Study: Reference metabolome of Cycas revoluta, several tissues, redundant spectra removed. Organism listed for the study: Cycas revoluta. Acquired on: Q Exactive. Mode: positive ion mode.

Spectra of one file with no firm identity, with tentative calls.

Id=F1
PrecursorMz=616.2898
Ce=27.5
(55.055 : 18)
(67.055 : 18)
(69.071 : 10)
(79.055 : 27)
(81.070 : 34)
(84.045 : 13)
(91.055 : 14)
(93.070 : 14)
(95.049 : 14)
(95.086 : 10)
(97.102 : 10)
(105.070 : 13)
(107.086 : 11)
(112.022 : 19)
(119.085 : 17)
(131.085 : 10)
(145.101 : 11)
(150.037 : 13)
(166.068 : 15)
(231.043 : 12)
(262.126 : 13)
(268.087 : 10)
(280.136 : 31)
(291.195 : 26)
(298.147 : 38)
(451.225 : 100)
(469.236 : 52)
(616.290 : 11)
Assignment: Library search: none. No formula scored well. Fragments with one fitting formula: 145.101 C11H13+, 131.085 C10H11+, 119.085 C9H11+, 107.086 C8H11+, 105.070 C8H9+, 97.102 C7H13+, 95.086 C7H11+, 95.049 C6H7O+, 93.070 C7H9+, 91.055 C7H7+, 84.045 C4H6NO+, 81.070 C6H9+, 79.055 C6H7+, 69.071 C5H9+, 67.055 C5H7+.

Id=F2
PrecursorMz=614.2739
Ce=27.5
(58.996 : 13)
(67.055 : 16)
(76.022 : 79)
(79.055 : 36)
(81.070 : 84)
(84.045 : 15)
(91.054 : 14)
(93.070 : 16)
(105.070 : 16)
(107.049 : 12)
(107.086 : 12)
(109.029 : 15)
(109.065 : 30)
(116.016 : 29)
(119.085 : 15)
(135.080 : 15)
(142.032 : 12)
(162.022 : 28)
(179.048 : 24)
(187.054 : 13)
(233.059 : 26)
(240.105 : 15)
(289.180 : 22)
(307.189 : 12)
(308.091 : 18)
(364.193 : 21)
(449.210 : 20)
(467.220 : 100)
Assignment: C28H44N3O10S+; most likely C28H43N3O10S as [M+H]+. No structure assigned.
Assigned peaks: 467.220 C23H35N2O6S+ loss of C5H9NO4; 449.210 C23H33N2O5S+ loss of C5H11NO5; 364.193 C20H30NO3S+; 308.091 C10H18N3O6S+; 289.180 C18H25O3+; 240.105 C12H18NO2S+; 179.048 C5H11N2O3S+; 162.022 C5H8NO3S+; 142.032 C6H8NOS+; 135.080 C9H11O+; 119.085 C9H11+; 116.016 C4H6NOS+; 109.065 C7H9O+; 109.029 C6H5O2+; 107.086 C8H11+; 107.049 C7H7O+; 105.070 C8H9+; 93.070 C7H9+; 91.054 C7H7+; 84.045 C4H6NO+; 81.070 C6H9+; 79.055 C6H7+; 76.022 C2H6NS+; 67.055 C5H7+; 58.996 C2H3S+

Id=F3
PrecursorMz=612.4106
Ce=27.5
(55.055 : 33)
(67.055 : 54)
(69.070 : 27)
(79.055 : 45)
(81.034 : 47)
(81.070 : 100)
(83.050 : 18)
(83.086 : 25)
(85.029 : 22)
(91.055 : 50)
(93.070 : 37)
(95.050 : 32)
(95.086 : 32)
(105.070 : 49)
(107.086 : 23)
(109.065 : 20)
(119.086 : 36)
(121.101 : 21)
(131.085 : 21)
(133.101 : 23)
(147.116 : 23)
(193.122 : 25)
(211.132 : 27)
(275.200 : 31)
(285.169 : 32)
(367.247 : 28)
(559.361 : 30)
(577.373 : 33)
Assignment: Ion formula probably C33H58NO9+.
Assigned peaks: 577.373 C33H53O8+ loss of H2O + NH3; 367.247 C21H35O5+; 285.169 C15H25O5+; 275.200 C18H27O2+; 211.132 C12H19O3+; 193.122 C12H17O2+; 147.116 C11H15+; 133.101 C10H13+; 131.085 C10H11+; 121.101 C9H13+; 119.086 C9H11+; 109.065 C7H9O+; 107.086 C8H11+; 105.070 C8H9+; 95.086 C7H11+; 95.050 C6H7O+; 93.070 C7H9+; 91.055 C7H7+; 85.029 C4H5O2+; 83.086 C6H11+; 83.050 C5H7O+; 81.070 C6H9+; 81.034 C5H5O+; 79.055 C6H7+; 69.070 C5H9+; 67.055 C5H7+; 55.055 C4H7+

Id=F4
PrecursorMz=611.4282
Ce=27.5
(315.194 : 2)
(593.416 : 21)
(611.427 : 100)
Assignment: C36H60NaO6+; most likely C36H60O6 as [M+Na]+. No structure assigned.
Assigned peaks: 611.427 C36H60NaO6+ (precursor); 593.416 C36H58NaO5+ loss of H2O; 315.194 C18H28NaO3+

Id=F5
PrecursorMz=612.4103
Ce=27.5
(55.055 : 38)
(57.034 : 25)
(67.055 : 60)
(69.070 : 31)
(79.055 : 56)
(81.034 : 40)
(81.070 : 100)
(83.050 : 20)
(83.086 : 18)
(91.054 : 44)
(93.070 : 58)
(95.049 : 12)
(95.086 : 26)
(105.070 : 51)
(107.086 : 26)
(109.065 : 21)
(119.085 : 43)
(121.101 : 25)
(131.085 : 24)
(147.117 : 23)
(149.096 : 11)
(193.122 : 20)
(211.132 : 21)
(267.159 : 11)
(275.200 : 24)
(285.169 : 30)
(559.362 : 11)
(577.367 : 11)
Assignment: Ion formula probably C33H58NO9+.
Assigned peaks: 559.362 C33H51O7+ loss of 2 H2O + NH3; 285.169 C15H25O5+; 275.200 C18H27O2+; 267.159 C15H23O4+; 193.122 C12H17O2+; 149.096 C10H13O+; 147.117 C11H15+; 131.085 C10H11+; 121.101 C9H13+; 119.085 C9H11+; 109.065 C7H9O+; 107.086 C8H11+; 105.070 C8H9+; 95.086 C7H11+; 95.049 C6H7O+; 93.070 C7H9+; 91.054 C7H7+; 83.086 C6H11+; 83.050 C5H7O+; 81.070 C6H9+; 81.034 C5H5O+; 79.055 C6H7+; 69.070 C5H9+; 67.055 C5H7+; 57.034 C3H5O+; 55.055 C4H7+

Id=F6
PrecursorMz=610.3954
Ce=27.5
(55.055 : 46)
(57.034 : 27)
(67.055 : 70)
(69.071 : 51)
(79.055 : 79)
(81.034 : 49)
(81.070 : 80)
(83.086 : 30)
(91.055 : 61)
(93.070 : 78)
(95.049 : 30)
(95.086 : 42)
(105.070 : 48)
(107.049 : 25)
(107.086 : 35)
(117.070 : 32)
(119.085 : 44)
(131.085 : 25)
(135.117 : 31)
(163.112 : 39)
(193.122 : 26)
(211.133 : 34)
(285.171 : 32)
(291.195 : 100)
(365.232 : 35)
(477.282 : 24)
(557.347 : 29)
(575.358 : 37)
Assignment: C33H56NO9+; most likely C33H52O9 as [M+NH4]+. No structure assigned.
Assigned peaks: 575.358 C33H51O8+ loss of H2O + NH3; 557.347 C33H49O7+ loss of 2 H2O + NH3; 365.232 C21H33O5+; 291.195 C18H27O3+; 285.171 C15H25O5+; 211.133 C12H19O3+; 193.122 C12H17O2+; 163.112 C11H15O+; 135.117 C10H15+; 131.085 C10H11+; 119.085 C9H11+; 117.070 C9H9+; 107.086 C8H11+; 107.049 C7H7O+; 105.070 C8H9+; 95.086 C7H11+; 95.049 C6H7O+; 93.070 C7H9+; 91.055 C7H7+; 83.086 C6H11+; 81.070 C6H9+; 81.034 C5H5O+; 79.055 C6H7+; 69.071 C5H9+; 67.055 C5H7+; 57.034 C3H5O+; 55.055 C4H7+

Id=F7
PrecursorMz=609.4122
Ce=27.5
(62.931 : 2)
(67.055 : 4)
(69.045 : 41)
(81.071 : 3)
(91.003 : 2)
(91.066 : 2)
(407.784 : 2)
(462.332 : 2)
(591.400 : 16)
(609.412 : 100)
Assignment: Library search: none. Ranked ion formulas (unconfirmed): C33H57N2O8+ 0.29; C34H53N6O4+ 0.12. Fragments with one fitting formula: 81.071 C6H9+, 69.045 C3H5N2+.

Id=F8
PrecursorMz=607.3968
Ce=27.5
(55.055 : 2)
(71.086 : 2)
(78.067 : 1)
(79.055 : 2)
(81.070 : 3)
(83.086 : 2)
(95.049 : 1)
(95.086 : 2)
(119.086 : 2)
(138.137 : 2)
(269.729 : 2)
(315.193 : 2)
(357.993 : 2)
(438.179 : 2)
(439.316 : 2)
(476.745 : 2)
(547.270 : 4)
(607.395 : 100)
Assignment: Ion formula probably C36H56NaO6+.
Assigned peaks: 607.395 C36H56NaO6+ (precursor); 315.193 C18H28NaO3+; 119.086 C9H11+; 95.086 C7H11+; 95.049 C6H7O+; 83.086 C6H11+; 81.070 C6H9+; 79.055 C6H7+; 71.086 C5H11+; 55.055 C4H7+

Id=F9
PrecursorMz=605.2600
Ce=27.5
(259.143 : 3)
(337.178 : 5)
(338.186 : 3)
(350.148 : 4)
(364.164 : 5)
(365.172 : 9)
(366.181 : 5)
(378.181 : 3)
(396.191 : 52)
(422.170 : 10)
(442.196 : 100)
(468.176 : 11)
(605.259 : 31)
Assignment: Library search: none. Ranked ion formulas (unconfirmed): C23H47N2O12P2+ 0.13.

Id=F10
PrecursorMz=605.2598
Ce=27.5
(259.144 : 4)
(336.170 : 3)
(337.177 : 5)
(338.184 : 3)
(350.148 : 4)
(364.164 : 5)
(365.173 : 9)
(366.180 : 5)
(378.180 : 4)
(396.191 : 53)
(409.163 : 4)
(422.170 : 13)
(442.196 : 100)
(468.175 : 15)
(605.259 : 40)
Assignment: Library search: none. Ranked ion formulas (unconfirmed): C23H47N2O12P2+ 0.10.

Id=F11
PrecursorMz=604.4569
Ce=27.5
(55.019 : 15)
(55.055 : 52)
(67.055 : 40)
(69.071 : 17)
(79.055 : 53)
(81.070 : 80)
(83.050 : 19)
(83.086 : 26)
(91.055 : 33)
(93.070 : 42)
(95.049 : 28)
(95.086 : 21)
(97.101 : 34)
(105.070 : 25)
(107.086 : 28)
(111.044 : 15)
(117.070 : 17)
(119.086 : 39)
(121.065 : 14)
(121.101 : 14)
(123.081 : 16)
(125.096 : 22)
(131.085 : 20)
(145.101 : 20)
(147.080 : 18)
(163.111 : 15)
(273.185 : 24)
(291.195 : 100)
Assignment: C36H62NO6+; most likely C36H58O6 as [M+NH4]+. No structure assigned.
Assigned peaks: 291.195 C18H27O3+; 273.185 C18H25O2+; 163.111 C11H15O+; 147.080 C10H11O+; 145.101 C11H13+; 131.085 C10H11+; 125.096 C8H13O+; 123.081 C8H11O+; 121.101 C9H13+; 121.065 C8H9O+; 119.086 C9H11+; 117.070 C9H9+; 111.044 C6H7O2+; 107.086 C8H11+; 105.070 C8H9+; 97.101 C7H13+; 95.086 C7H11+; 95.049 C6H7O+; 93.070 C7H9+; 91.055 C7H7+; 83.086 C6H11+; 83.050 C5H7O+; 81.070 C6H9+; 79.055 C6H7+; 69.071 C5H9+; 67.055 C5H7+; 55.055 C4H7+; 55.019 C3H3O+

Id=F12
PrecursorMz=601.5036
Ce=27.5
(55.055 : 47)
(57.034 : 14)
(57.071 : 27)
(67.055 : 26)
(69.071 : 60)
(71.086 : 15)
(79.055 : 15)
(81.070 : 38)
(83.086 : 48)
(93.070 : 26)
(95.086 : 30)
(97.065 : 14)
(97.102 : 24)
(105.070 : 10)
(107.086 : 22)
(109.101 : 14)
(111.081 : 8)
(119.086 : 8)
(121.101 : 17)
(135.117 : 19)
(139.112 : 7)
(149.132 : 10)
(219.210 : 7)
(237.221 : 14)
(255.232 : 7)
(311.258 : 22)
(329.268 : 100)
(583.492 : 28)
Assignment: Ion formula probably C35H69O7+.
Assigned peaks: 583.492 C35H67O6+ loss of H2O; 329.268 C19H37O4+; 311.258 C19H35O3+; 255.232 C16H31O2+; 237.221 C16H29O+; 149.132 C11H17+; 139.112 C9H15O+; 135.117 C10H15+; 121.101 C9H13+; 119.086 C9H11+; 111.081 C7H11O+; 109.101 C8H13+; 107.086 C8H11+; 105.070 C8H9+; 97.102 C7H13+; 97.065 C6H9O+; 95.086 C7H11+; 93.070 C7H9+; 83.086 C6H11+; 81.070 C6H9+; 79.055 C6H7+; 71.086 C5H11+; 69.071 C5H9+; 67.055 C5H7+; 57.071 C4H9+; 57.034 C3H5O+; 55.055 C4H7+

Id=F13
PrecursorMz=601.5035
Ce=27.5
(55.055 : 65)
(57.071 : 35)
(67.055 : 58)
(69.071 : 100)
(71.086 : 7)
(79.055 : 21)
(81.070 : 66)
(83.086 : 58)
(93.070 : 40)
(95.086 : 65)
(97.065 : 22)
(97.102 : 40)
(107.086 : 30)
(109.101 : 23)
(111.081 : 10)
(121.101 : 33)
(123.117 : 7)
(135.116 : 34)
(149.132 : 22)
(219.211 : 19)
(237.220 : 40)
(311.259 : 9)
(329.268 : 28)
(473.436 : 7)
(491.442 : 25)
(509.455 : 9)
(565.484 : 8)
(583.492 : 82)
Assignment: Ion formula probably C35H69O7+.
Assigned peaks: 583.492 C35H67O6+ loss of H2O; 565.484 C35H65O5+ loss of 2 H2O; 473.436 C32H57O2+ loss of C3H12O5; 329.268 C19H37O4+; 311.259 C19H35O3+; 237.220 C16H29O+; 219.211 C16H27+; 149.132 C11H17+; 135.116 C10H15+; 123.117 C9H15+; 121.101 C9H13+; 111.081 C7H11O+; 109.101 C8H13+; 107.086 C8H11+; 97.102 C7H13+; 97.065 C6H9O+; 95.086 C7H11+; 93.070 C7H9+; 83.086 C6H11+; 81.070 C6H9+; 79.055 C6H7+; 71.086 C5H11+; 69.071 C5H9+; 67.055 C5H7+; 57.071 C4H9+; 55.055 C4H7+

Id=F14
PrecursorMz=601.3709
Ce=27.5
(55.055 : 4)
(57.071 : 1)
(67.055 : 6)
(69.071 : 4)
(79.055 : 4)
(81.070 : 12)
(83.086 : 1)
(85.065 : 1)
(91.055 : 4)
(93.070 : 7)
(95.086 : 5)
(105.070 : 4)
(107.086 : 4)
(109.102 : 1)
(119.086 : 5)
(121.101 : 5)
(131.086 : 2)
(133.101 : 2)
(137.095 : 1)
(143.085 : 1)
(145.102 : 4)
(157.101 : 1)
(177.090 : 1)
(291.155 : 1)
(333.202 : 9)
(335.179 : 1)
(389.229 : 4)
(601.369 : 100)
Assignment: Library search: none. No formula scored well. Fragments with one fitting formula: 157.101 C12H13+, 145.102 C11H13+, 143.085 C11H11+, 133.101 C10H13+, 131.086 C10H11+, 121.101 C9H13+, 119.086 C9H11+, 107.086 C8H11+, 105.070 C8H9+, 95.086 C7H11+, 93.070 C7H9+, 91.055 C7H7+, 85.065 C5H9O+, 83.086 C6H11+, 81.070 C6H9+, 79.055 C6H7+, 69.071 C5H9+, 67.055 C5H7+. Possible markers: 91.055 (benzyl or tropylium).

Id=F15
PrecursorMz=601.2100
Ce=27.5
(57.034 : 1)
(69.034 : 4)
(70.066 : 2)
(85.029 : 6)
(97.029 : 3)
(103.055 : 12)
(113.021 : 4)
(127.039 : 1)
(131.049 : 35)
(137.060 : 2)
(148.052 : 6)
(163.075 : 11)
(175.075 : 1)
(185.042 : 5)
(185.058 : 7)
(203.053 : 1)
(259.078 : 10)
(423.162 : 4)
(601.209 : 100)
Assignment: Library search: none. Ranked ion formulas (unconfirmed): C25H38NaO15+ 0.31. Fragments with one fitting formula: 137.060 C8H9O2+, 103.055 C8H7+, 97.029 C5H5O2+, 85.029 C4H5O2+, 70.066 C4H8N+, 69.034 C4H5O+.

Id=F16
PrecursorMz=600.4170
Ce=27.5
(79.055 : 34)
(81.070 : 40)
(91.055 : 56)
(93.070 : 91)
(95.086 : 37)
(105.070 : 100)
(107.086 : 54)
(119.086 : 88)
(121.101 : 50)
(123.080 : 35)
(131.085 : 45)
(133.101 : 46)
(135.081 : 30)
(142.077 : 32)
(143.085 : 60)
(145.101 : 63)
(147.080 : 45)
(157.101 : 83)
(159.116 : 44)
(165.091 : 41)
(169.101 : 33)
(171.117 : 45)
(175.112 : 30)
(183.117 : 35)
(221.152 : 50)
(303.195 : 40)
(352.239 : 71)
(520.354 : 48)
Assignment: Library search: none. Ranked ion formulas (unconfirmed): C36H59NO4P+ 0.17. Fragments with one fitting formula: 171.117 C13H15+, 169.101 C13H13+, 159.116 C12H15+, 157.101 C12H13+, 145.101 C11H13+, 143.085 C11H11+, 135.081 C9H11O+, 133.101 C10H13+, 131.085 C10H11+, 123.080 C8H11O+, 121.101 C9H13+, 119.086 C9H11+, 107.086 C8H11+, 105.070 C8H9+, 95.086 C7H11+, 93.070 C7H9+, 91.055 C7H7+, 81.070 C6H9+, 79.055 C6H7+. Possible markers: 91.055 (benzyl or tropylium).

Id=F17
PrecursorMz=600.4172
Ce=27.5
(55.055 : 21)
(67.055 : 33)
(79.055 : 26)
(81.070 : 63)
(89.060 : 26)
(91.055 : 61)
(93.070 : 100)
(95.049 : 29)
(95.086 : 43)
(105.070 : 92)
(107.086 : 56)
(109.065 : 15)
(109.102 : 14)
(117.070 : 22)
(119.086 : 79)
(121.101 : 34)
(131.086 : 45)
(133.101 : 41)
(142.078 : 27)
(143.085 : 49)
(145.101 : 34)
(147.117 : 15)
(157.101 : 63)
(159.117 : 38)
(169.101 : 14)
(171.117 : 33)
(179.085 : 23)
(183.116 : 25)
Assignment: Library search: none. Ranked ion formulas (unconfirmed): C36H59NO4P+ 0.23. Fragments with one fitting formula: 171.117 C13H15+, 169.101 C13H13+, 159.117 C12H15+, 157.101 C12H13+, 147.117 C11H15+, 145.101 C11H13+, 143.085 C11H11+, 133.101 C10H13+, 131.086 C10H11+, 121.101 C9H13+, 119.086 C9H11+, 117.070 C9H9+, 109.102 C8H13+, 109.065 C7H9O+, 107.086 C8H11+, 105.070 C8H9+, 95.086 C7H11+, 95.049 C6H7O+, 93.070 C7H9+, 91.055 C7H7+, 89.060 C4H9O2+, 81.070 C6H9+, 79.055 C6H7+, 67.055 C5H7+. Possible markers: 91.055 (benzyl or tropylium), 89.060 (polyethylene glycol unit).

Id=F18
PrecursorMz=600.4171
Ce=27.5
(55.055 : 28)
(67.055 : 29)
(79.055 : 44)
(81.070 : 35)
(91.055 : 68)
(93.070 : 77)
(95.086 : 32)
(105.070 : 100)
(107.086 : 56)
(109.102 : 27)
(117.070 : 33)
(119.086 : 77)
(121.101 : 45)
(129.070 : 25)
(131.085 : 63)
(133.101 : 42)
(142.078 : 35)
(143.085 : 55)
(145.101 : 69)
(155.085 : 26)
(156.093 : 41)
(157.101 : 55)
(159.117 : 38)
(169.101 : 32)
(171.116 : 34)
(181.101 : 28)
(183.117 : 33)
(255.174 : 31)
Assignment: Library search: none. Ranked ion formulas (unconfirmed): C36H59NO4P+ 0.23. Fragments with one fitting formula: 171.116 C13H15+, 169.101 C13H13+, 159.117 C12H15+, 157.101 C12H13+, 155.085 C12H11+, 145.101 C11H13+, 143.085 C11H11+, 133.101 C10H13+, 131.085 C10H11+, 129.070 C10H9+, 121.101 C9H13+, 119.086 C9H11+, 117.070 C9H9+, 109.102 C8H13+, 107.086 C8H11+, 105.070 C8H9+, 95.086 C7H11+, 93.070 C7H9+, 91.055 C7H7+, 81.070 C6H9+, 79.055 C6H7+, 67.055 C5H7+. Possible markers: 91.055 (benzyl or tropylium).

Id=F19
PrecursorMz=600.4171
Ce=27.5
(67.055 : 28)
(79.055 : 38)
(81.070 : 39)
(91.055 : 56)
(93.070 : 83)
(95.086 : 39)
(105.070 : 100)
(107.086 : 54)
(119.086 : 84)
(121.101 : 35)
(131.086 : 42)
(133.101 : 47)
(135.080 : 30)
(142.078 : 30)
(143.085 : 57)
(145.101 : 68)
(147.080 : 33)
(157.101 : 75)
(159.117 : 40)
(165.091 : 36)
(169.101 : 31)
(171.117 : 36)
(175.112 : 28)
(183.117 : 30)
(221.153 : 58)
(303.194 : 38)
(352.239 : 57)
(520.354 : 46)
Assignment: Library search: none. Ranked ion formulas (unconfirmed): C36H59NO4P+ 0.21. Fragments with one fitting formula: 171.117 C13H15+, 169.101 C13H13+, 159.117 C12H15+, 157.101 C12H13+, 145.101 C11H13+, 143.085 C11H11+, 135.080 C9H11O+, 133.101 C10H13+, 131.086 C10H11+, 121.101 C9H13+, 119.086 C9H11+, 107.086 C8H11+, 105.070 C8H9+, 95.086 C7H11+, 93.070 C7H9+, 91.055 C7H7+, 81.070 C6H9+, 79.055 C6H7+, 67.055 C5H7+. Possible markers: 91.055 (benzyl or tropylium).
